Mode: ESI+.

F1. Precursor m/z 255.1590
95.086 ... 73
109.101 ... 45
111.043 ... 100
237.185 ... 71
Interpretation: Best ion formula, uncertain: C14H23O4+. (p = 0.64) The spectrum may be mixed. Observed at 96 s. Collision energy 30.
Peak assignments: m/z 95.086 C7H11+ (loss of C7H12O4); m/z 109.101 C8H13+ (loss of C6H10O4); m/z 111.043 C6H7O2+ (loss of C8H16O2)

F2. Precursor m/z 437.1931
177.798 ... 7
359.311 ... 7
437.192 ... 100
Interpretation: Best ion formula, uncertain: C24H30NaO6+. This scan alone may not settle the call. The spectrum may be mixed. Observed at 98 s. Collision energy 30.

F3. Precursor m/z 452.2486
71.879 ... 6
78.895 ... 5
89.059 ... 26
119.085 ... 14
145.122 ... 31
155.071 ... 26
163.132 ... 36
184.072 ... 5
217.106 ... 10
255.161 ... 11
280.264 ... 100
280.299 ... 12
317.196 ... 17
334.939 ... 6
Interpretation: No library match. Ranked ion formulas (unconfirmed): C20H38NO10+ (79% of fragment height). Top candidate: [M+NH4]+ of C20H34O10. Assuming C20H38NO10+: assigned ions: 317.196 C16H29O6+, 217.106 C10H17O5+, 163.132 C8H19O3+, 155.071 C8H11O3+, 145.122 C8H17O2+, 119.085 C9H11+, 89.059 C4H9O2+. The spectrum may be mixed. Observed at 96 s. Collision energy 30.

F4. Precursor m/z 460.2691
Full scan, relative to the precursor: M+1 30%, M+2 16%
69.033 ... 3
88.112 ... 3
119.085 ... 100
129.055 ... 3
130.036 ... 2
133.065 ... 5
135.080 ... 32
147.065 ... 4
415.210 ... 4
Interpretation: Best ion formula, uncertain: C26H38NO6+. This scan alone may not settle the call. (p = 0.71). Observed at 97 s. Collision energy 30.
Peak assignments: m/z 119.085 C9H11+; m/z 133.065 C9H9O+; m/z 135.080 C9H11O+; m/z 415.210 C24H31O6+ (loss of C2H7N)

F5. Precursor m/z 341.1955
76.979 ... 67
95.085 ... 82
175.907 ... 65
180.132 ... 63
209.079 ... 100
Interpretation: Best ion formula, uncertain: C18H29O6+. The spectrum may be mixed. Observed at 96 s. Collision energy 30.

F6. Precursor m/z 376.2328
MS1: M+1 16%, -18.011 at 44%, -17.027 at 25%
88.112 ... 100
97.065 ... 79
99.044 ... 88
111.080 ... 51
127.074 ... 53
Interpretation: Best ion formula, uncertain: C18H34NO7+. (p = 0.76). Observed at 97 s. Collision energy 30.
Peak assignments: m/z 88.112 C5H14N+; m/z 97.065 C6H9O+; m/z 99.044 C5H7O2+; m/z 111.080 C7H11O+

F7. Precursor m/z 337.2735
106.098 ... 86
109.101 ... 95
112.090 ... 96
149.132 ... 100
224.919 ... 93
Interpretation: [M+H]+ of C21H36O3; best candidate, uncertain: Pregnanetriol, CC(O)C1(O)CCC2C3CCC4CC(O)CCC4(C)C3CCC21C. The spectrum may be mixed. Observed at 98 s. Collision energy 30.

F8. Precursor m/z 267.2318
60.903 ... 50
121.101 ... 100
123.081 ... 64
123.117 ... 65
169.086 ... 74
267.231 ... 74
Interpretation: C17H31O2+; most likely C17H30O2 as [M+H]+. No structure assigned. (p = 0.70) The spectrum may be mixed. Observed at 98 s. Collision energy 30.
Candidates for C17H30O2 [M+H]+, with the chance of each: Hydroprene, CCOC(=O)C=C(C)C=CCC(C)CCCC(C)C 0.27; CCCCCC=CC=CCOC(=O)CCCCCC (in silico) 0.03; none of these 0.70
Peak assignments: m/z 121.101 C9H13+ (loss of C8H18O2); m/z 123.081 C8H11O+ (loss of C9H20O); m/z 123.117 C9H15+ (loss of C8H16O2); m/z 267.231 C17H31O2+ (precursor)

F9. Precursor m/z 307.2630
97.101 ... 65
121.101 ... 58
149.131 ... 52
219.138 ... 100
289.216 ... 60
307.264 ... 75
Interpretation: The ion is C20H35O2+. This scan alone may not settle the call. (p = 0.97) The spectrum may be mixed. Observed at 97 s. Collision energy 30.
Candidates for C20H34O2 [M+H]+, with the chance of each: CC1=CC(O)CC(C)(O)C=CC(C(C)C)CCC(C)=CCC1 0.14; omega-hydroxy-geranylgeraniol, CC(=CCCC(C)=CCCC(C)=CCCC(C)=CCO)CO 0.12; none of these 0.74
Peak assignments: m/z 97.101 C7H13+; m/z 121.101 C9H13+ (loss of C11H22O2); m/z 149.131 C11H17+ (loss of C9H18O2); m/z 307.264 C20H35O2+ (precursor)

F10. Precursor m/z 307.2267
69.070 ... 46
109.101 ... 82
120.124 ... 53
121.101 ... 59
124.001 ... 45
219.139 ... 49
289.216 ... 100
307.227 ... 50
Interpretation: C19H31O3+; most likely C19H30O3 as [M+H]+. No structure assigned. (p = 0.74) The spectrum may be mixed. Observed at 96 s. Collision energy 30.
Candidates for C19H30O3 [M+H]+, with the chance of each: Oxandrolone, CC12COC(=O)CC1CCC1C2CCC2(C)C1CCC2(C)O 0.21; none of these 0.79
Peak assignments: m/z 69.070 C5H9+; m/z 109.101 C8H13+ (loss of C11H18O3); m/z 121.101 C9H13+ (loss of C10H18O3); m/z 289.216 C19H29O2+ (loss of H2O); m/z 307.227 C19H31O3+ (precursor)

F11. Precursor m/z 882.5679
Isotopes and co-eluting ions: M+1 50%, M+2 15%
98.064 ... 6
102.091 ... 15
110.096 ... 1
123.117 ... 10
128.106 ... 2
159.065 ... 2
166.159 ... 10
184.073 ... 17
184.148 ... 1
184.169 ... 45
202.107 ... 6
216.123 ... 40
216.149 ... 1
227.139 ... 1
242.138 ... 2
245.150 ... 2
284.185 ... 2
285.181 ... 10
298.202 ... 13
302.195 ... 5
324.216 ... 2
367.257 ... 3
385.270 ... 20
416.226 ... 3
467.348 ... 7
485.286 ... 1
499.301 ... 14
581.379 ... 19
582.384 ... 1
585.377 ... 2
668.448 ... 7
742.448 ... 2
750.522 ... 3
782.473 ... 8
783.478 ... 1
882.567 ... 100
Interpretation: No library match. No confident formula. Small ions: 166.159 C11H20N+, 123.117 C9H15+, 102.091 C5H12NO+. Observed at 97 s. Collision energy 30.

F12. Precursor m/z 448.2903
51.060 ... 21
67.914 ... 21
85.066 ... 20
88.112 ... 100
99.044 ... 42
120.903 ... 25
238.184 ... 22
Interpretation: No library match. Ranked ion formulas (unconfirmed): C22H42NO8+ (41% of fragment height). Small ions: 99.044 C5H7O2+, 88.112 C5H14N+. The spectrum may be mixed. Observed at 97 s. Collision energy 30.

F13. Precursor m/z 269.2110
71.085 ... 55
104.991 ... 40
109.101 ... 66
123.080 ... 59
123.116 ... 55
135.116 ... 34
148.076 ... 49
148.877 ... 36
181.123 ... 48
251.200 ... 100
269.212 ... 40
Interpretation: Tentatively the lipid FA 16:2;O (C16H28O3, [M+H]+). (p = 0.57) The spectrum may be mixed. Observed at 98 s. Collision energy 30.
Peak assignments: m/z 71.085 C5H11+ (loss of C11H18O3); m/z 109.101 C8H13+ (loss of C8H16O3); m/z 123.080 C8H11O+ (loss of C8H18O2); m/z 123.116 C9H15+ (loss of C7H14O3); m/z 135.116 C10H15+ (loss of C6H14O3); m/z 181.123 C11H17O2+ (loss of C5H12O); m/z 251.200 C16H27O2+ (loss of H2O); m/z 269.212 C16H29O3+ (precursor)

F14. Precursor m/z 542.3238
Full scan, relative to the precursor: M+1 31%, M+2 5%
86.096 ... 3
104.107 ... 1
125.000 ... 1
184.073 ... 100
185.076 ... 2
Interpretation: The ion is C28H49NO7P+. (p = 1.00). Observed at 97 s. Collision energy 30.
Peak assignments: m/z 184.073 C5H15NO4P+

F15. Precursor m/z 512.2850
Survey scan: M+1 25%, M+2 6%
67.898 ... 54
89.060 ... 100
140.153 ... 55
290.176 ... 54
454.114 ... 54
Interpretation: Best ion formula, uncertain: C26H42NO9+. This scan alone may not settle the call. Observed at 97 s. Collision energy 30.

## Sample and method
Source: Caenorhabditis elegans
Acquired on: Thermo Orbitrap ID-X Tribrid
Method: positive mode lipidomics, C18
Genotype: wild type
Material: whole worms (day 1 adults)
Medium: NGM plates with OP50, 51 mM NaCl
Time: day 1 adult
Sample metadata: sample source: C.Elegans tissue
Project: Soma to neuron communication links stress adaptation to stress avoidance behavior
